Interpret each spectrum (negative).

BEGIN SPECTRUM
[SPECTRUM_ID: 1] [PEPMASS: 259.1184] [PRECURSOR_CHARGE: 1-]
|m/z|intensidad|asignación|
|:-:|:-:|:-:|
|121.0299|100.0|C7H5O2- (loss of C5H14O4)|
|230.9544|23.7||
|259.1192|59.8|C12H19O6- (precursor)|
END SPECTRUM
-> Ion formula C12H19O6-; adduct and structure open. This scan alone may not settle the call. (p = 0.91). Retention time: 25.3 min. Collision energy 30.

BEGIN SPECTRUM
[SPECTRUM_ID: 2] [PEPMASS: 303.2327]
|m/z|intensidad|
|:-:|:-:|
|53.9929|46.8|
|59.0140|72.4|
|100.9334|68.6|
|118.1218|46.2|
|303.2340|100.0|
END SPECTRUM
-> Ion formula C20H31O2-; adduct and structure open. This scan alone may not settle the call. The spectrum may be mixed. Retention time: 25.3 min. Collision energy 30.

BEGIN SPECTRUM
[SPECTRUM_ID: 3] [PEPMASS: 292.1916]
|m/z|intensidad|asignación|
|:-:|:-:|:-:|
|59.0138|49.7|C2H3O2-|
|61.9885|100.0||
|89.0712|30.2||
|98.1020|28.3||
|118.8692|27.0||
|193.1596|81.5|C13H21O- (loss of C4H5NO2)|
|248.2035|95.4||
END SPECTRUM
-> Tentative composition C17H26NO3-. This ion alone may not settle the call. (p = 0.88) The spectrum may be mixed. Retention time: 25.3 min. Collision energy 30.

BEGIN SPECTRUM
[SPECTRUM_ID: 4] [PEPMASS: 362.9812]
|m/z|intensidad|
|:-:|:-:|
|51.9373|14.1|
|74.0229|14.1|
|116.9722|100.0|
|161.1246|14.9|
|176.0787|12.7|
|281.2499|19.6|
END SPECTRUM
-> Likely salt cluster ion: C8H12O8ClNa4-. This scan alone may not settle the call. (p = 0.90). Retention time: 25.3 min. Collision energy 30.

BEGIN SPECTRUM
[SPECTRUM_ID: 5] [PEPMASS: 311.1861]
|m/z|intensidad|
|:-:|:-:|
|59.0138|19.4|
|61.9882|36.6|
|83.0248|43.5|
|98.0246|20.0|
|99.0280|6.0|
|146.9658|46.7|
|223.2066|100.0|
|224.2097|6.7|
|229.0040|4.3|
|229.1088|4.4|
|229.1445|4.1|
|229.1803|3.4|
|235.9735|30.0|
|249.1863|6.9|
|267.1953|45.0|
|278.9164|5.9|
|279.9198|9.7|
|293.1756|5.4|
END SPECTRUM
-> Tentative composition C17H27O5-. The spectrum may be mixed. Retention time: 25.3 min. Collision energy 30.

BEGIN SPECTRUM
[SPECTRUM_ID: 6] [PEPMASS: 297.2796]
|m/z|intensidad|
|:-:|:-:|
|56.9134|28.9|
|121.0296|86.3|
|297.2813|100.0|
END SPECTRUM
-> Tentative composition C19H37O2-. This scan alone may not settle the call. The spectrum may be mixed. Retention time: 25.3 min. Collision energy 30.

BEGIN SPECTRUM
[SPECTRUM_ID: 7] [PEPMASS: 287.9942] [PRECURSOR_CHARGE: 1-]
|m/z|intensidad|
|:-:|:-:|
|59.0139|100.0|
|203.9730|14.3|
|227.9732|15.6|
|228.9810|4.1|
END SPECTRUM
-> Mass differences fit C2H4O2 to 227.9732. Tentative formulas, best first: C8H8N3O5P2- 0.63; C6H11NO8PS- 0.17. If right, neutral C8H9N3O5P2, [M-H]-. Assuming C8H8N3O5P2-: assigned ions: 227.9732 C6H4N3O3P2-, 203.9730 C4H4N3O3P2-, 59.0139 C2H3O2-. Retention time: 25.3 min. Collision energy 30.

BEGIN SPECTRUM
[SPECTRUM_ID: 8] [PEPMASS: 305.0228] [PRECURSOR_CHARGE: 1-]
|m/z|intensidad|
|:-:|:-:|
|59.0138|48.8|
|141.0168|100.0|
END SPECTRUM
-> Likely salt cluster ion: C8H12O8Na3-. This scan alone may not settle the call. (p = 0.94). Retention time: 25.4 min. Collision energy 30.

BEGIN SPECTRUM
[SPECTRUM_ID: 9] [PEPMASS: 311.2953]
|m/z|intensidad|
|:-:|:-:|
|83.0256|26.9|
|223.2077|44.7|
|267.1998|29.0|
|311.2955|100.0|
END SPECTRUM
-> Ion formula C20H39O2-; adduct and structure open. The spectrum may be mixed. Retention time: 25.4 min. Collision energy 30.

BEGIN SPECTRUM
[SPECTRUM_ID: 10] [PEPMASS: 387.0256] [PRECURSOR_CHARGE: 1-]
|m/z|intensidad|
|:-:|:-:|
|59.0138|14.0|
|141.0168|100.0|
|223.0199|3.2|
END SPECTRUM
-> Likely salt cluster ion: C10H15O10Na4-. (p = 0.86). Retention time: 25.4 min. Collision energy 30.

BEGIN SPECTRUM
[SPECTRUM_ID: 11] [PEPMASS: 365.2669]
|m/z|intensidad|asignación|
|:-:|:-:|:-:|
|59.0139|9.2|C2H3O2-|
|110.9971|3.8||
|118.9694|13.5||
|119.9474|16.5||
|283.2643|100.0|C18H35O2- (loss of C2H3NaO2)|
|319.3408|5.3||
|365.2661|15.7|C20H38NaO4- (precursor)|
END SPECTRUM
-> Tentative composition C20H38NaO4-. This ion alone may not settle the call. (p = 0.79). Retention time: 25.4 min. Collision energy 30.

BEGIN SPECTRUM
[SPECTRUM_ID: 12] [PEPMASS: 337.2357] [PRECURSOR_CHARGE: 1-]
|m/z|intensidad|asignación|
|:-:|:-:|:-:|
|59.0141|11.2|C2H3O2-|
|84.0876|8.1||
|135.8624|9.9||
|140.0458|8.4||
|255.2328|100.0|C16H31O2- (loss of C2H3NaO2)|
|337.2352|15.7|C18H34NaO4- (precursor)|
END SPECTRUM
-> Tentative composition C18H34NaO4-. This ion alone may not settle the call. (p = 0.78). Retention time: 25.4 min. Collision energy 30.

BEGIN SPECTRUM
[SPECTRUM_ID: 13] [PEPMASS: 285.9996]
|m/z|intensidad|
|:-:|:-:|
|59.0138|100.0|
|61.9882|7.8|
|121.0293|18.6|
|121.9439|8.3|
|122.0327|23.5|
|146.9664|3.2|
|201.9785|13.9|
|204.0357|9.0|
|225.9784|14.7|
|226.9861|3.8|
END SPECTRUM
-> Mass differences fit C2H4O2 to 225.9784. Retention time: 25.4 min. Collision energy 30.

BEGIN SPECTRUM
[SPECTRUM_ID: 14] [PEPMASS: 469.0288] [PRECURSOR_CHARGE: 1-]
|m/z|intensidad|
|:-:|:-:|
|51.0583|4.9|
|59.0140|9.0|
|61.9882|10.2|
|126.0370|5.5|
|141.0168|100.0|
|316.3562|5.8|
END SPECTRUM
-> Likely salt cluster ion: C12H18O12Na5-. This scan alone may not settle the call. (p = 0.90). Retention time: 25.4 min. Collision energy 30.

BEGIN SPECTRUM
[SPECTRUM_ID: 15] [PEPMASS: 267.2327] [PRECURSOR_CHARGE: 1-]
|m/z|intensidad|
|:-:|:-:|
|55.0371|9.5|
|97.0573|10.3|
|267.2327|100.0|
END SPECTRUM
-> Tentative composition C17H31O2-. This scan alone may not settle the call. Retention time: 25.4 min. Collision energy 30.

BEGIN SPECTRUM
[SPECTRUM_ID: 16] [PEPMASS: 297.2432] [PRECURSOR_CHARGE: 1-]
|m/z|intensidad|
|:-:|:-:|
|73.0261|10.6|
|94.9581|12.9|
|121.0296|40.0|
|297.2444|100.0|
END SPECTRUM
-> Tentative composition C18H33O3-. The spectrum may be mixed. Retention time: 25.4 min. Collision energy 30.

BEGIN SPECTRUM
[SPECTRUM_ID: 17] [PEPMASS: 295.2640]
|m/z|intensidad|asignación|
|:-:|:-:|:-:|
|59.0139|49.2|C2H3O2-|
|229.0610|25.1||
|247.2869|20.0||
|295.2639|100.0|C19H35O2- (precursor)|
END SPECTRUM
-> Tentative composition C19H35O2-. This scan alone may not settle the call. (p = 0.77) The spectrum may be mixed. Retention time: 25.4 min. Collision energy 30.

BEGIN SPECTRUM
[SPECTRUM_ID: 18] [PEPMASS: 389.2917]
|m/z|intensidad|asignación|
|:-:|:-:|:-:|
|59.0138|100.0|C2H3O2-|
|61.9884|3.3||
|143.9913|8.5||
END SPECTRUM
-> Ion formula C21H41O6-; adduct and structure open. This scan alone may not settle the call. (p = 0.93) The spectrum may be mixed. Retention time: 25.4 min. Collision energy 30.

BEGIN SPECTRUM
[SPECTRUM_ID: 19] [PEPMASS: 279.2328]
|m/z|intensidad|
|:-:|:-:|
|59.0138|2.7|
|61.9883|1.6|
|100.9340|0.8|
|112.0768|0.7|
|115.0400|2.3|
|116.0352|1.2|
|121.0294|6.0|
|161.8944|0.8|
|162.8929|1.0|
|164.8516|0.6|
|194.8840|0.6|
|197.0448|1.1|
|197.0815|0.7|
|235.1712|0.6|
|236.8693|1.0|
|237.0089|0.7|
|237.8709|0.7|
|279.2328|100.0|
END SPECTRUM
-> Ion formula C18H31O2-; adduct and structure open. Retention time: 25.4 min. Collision energy 30.

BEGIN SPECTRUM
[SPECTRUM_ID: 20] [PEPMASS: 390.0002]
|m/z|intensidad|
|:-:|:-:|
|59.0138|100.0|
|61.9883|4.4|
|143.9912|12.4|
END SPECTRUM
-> Likely salt cluster ion: C8H12NO11Na4-. (p = 0.97) The spectrum may be mixed. Retention time: 25.4 min. Collision energy 30.

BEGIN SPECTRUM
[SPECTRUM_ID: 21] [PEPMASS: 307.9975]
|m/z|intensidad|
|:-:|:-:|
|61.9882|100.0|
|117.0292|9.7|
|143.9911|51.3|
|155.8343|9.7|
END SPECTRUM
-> Likely salt cluster ion: C6H9NO9Na3-. (p = 0.97). Retention time: 25.4 min. Collision energy 30.

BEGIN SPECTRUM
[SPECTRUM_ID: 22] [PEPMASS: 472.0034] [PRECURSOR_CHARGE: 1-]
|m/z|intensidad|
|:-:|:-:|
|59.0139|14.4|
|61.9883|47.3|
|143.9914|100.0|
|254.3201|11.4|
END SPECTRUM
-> Likely salt cluster ion: C10H15NO13Na5-. (p = 0.53). Retention time: 25.4 min. Collision energy 30.

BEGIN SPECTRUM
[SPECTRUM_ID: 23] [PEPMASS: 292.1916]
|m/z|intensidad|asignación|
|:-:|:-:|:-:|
|59.0139|66.0|C2H3O2-|
|61.9884|100.0||
|65.0912|24.9||
|193.1594|52.1|C13H21O- (loss of C4H5NO2)|
|220.2741|28.5||
|248.2030|88.0||
END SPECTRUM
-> Tentative composition C17H26NO3-. This ion alone may not settle the call. (p = 0.79) The spectrum may be mixed. Retention time: 25.4 min. Collision energy 30.

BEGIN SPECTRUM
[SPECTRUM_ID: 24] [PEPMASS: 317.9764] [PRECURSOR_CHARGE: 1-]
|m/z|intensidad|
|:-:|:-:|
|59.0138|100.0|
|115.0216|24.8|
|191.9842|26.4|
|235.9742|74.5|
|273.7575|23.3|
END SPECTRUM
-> Likely salt cluster ion: C6H11NO8PNaK-. This scan alone may not settle the call. (p = 0.93). Retention time: 25.4 min. Collision energy 30.

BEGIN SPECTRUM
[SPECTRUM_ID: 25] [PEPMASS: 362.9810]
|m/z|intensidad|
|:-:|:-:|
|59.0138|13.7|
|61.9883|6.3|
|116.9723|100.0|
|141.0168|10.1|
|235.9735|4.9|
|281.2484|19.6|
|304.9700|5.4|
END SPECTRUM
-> Likely salt cluster ion: C8H12O8ClNa4-. (p = 0.97). Retention time: 25.4 min. Collision energy 30.

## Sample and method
Species: Caenorhabditis elegans
Instrument: Thermo Orbitrap ID-X Tribrid
Run details: medium: NGM plates with OP50, 51 mM NaCl; material: whole worms (day 1 adults); method: negative mode lipidomics, C18; time: day 1 adult; genotype: osm-8(dr170) mutant; sample source: C.Elegans tissue
Study: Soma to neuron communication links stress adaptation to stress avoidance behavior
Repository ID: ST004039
